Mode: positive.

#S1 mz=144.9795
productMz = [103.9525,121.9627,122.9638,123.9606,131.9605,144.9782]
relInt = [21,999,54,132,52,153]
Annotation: Likely inorganic or metal-containing ion. (p = 0.80). Retention time: 9.4 min.

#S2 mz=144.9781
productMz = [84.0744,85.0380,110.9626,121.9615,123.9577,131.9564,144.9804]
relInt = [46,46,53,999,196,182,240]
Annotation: Likely inorganic or metal-containing ion. This scan alone may not settle the call. (p = 0.74). Retention time: 8.3 min.

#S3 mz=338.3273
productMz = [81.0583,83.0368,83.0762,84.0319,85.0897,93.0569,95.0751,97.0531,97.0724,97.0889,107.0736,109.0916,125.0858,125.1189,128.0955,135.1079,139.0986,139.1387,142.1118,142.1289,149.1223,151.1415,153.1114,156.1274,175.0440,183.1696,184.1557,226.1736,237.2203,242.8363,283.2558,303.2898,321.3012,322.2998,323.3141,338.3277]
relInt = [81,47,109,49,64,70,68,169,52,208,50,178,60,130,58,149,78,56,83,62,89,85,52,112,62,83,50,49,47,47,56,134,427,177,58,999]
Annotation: Losses from the precursor: NH3 to 321.3012, H2O + NH3 to 303.2898. Retention time: 7.8 min.

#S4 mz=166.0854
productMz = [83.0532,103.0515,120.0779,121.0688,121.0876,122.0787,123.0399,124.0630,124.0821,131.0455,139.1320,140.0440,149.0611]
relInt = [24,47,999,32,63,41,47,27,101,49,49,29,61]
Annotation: Best ion formula, uncertain: C9H12NO2+. This scan alone may not settle the call. Retention time: 8.6 min.

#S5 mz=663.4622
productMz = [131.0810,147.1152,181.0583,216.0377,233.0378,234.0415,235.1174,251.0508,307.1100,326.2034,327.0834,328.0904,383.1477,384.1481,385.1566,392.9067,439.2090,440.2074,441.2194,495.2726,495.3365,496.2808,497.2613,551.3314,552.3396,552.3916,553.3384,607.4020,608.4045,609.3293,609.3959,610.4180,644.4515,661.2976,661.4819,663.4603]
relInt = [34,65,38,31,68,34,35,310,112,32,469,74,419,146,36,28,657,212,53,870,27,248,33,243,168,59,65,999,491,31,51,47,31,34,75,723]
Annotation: Ranked ion formulas (unconfirmed): C42H63O6+ (score 0.20, explains 75%). Retention time: 8.6 min.

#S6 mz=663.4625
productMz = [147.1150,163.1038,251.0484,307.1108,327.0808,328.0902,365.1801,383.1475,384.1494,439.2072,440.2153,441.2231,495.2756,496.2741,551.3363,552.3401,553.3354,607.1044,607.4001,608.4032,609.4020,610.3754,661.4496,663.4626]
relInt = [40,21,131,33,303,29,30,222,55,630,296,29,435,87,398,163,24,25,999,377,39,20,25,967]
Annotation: Losses from the precursor: C4H8 to 607.4001. Ranked ion formulas (unconfirmed): C42H63O6+ (score 0.20, explains 80%). Retention time: 8.6 min.

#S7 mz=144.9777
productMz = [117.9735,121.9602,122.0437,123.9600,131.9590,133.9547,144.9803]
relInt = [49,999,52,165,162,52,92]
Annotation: Likely inorganic or metal-containing ion. (p = 0.80). Retention time: 8.3 min.

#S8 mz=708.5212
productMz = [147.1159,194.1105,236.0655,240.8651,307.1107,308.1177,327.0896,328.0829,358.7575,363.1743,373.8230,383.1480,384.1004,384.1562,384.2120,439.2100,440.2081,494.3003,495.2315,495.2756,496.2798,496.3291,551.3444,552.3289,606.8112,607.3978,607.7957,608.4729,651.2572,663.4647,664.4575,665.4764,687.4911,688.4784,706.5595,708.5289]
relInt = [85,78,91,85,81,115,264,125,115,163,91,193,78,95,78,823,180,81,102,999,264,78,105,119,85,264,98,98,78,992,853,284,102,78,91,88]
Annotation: Losses from the precursor: C2H7N to 663.4647. Ranked ion formulas (unconfirmed): C44H70NO6+ (score 0.10, explains 81%). Retention time: 8.7 min.

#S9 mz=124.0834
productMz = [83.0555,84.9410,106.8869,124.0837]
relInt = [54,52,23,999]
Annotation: Best ion formula, uncertain: C4H11N3Na+. This scan alone may not settle the call. Retention time: 8.8 min.

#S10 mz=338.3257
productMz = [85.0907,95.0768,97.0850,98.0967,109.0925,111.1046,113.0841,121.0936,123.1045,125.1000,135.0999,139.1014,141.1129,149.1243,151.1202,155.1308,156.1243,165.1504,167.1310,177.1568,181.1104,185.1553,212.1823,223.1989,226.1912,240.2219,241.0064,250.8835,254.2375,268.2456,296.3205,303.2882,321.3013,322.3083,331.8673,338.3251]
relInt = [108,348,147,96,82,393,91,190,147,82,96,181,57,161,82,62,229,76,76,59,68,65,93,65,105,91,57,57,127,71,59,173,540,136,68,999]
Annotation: Losses from the precursor: H2O + NH3 to 303.2882. Small ions: 98.0967 C6H12N+. Retention time: 7.8 min.

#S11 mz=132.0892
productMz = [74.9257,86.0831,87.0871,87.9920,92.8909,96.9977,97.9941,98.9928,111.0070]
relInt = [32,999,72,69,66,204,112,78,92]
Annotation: Losses from the precursor: CH2O2 to 86.0831. Retention time: 7.6 min.

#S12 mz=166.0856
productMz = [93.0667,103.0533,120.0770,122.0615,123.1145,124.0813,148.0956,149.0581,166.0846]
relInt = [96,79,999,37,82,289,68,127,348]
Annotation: Losses from the precursor: NH3 to 149.0581. Retention time: 8.6 min.

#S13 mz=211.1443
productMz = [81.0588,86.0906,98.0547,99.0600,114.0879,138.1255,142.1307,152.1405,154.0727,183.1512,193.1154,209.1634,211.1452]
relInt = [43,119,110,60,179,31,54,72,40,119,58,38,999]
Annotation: Best ion formula, uncertain: C11H19N2O2+. Retention time: 9.0 min.

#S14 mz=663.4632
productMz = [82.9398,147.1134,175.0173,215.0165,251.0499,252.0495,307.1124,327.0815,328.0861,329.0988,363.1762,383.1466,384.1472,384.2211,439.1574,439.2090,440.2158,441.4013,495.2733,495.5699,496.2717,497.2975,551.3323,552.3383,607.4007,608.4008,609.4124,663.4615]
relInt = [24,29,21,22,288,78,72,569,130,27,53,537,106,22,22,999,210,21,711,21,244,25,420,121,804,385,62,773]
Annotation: Losses from the precursor: C4H8 to 607.4007. Ranked ion formulas (unconfirmed): C42H63O6+ (score 0.17, explains 79%). Retention time: 9.6 min.

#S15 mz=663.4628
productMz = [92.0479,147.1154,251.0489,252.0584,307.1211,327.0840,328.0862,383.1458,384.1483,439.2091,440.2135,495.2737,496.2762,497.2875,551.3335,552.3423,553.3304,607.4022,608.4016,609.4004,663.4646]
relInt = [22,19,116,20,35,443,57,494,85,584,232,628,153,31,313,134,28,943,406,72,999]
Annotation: Losses from the precursor: C4H8 to 607.4022. Ranked ion formulas (unconfirmed): C42H63O6+ (score 0.19, explains 75%). Retention time: 8.6 min.

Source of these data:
Study organism: Homo sapiens
MS platform: maXis
Study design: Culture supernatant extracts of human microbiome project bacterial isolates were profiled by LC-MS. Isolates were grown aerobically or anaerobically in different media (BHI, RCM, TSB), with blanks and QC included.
Strain: Rothia aeria F0474
Setting: aerobic
Method: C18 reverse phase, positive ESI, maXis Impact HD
Material: culture supernatant
Medium: tryptic soy broth
Extract: SPE, 100% methanol elution
Study: HMP cultures full set
Keywords: bacteria, cultures, gut
